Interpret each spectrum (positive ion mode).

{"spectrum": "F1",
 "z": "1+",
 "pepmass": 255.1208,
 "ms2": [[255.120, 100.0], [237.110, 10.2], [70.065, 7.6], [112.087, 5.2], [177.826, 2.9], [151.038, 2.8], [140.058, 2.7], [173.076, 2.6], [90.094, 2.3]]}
Neutral losses: H2O to 237.110. Candidate ion formulas, none certain: C9H15N6O3+, score 0.60. If right, neutral C9H14N6O3, [M+H]+. If C9H15N6O3+: fragment formulas: 237.110 C9H13N6O2+, 112.087 C5H10N3+, 70.065 C4H8N+. Retention 58 s.

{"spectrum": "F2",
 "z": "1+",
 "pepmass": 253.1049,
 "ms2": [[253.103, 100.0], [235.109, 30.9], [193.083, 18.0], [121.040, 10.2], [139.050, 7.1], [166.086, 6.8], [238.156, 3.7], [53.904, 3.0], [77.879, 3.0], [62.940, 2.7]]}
Neutral losses: C2H4O2 to 193.083. Retention 58 s.

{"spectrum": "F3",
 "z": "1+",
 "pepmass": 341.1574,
 "ms2": [[341.157, 100.0, "C13H21N6O5+ (precursor)"], [156.077, 41.0, "C6H10N3O2+ (loss of C7H11N3O3)"], [110.072, 19.2, "C5H8N3+"], [323.147, 16.6, "C13H19N6O4+ (loss of H2O)"], [109.065, 5.8, "C7H9O+"], [158.118, 5.8, "C8H16NO2+ (loss of C5H5N5O3)"], [57.895, 4.7]]}
Best ion formula, uncertain: C13H21N6O5+. Confidence 0.61. Retention 60 s.
Structure candidates for C13H20N6O5 [M+H]+, most likely first: NCC(=O)NC(CCC(N)=O)C(=O)NC(Cc1cnc[nH]1)C(=O)O 0.07; NC(=O)CCC(N)C(=O)NCC(=O)NC(Cc1cnc[nH]1)C(=O)O 0.03; none of these 0.90

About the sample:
Species: Homo sapiens
Instrument: Q Exactive
Study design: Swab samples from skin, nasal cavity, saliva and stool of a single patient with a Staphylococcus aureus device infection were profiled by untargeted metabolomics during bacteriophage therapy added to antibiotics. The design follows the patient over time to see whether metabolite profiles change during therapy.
Time: day 5
Extract: ethanol-water (1:1)
Treatment: bacteriophage therapy with antibiotics
Material: skin swab
Method: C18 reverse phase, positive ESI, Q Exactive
Clinical group: Staphylococcus aureus device infection
Data set: Bacteriophage
Accession: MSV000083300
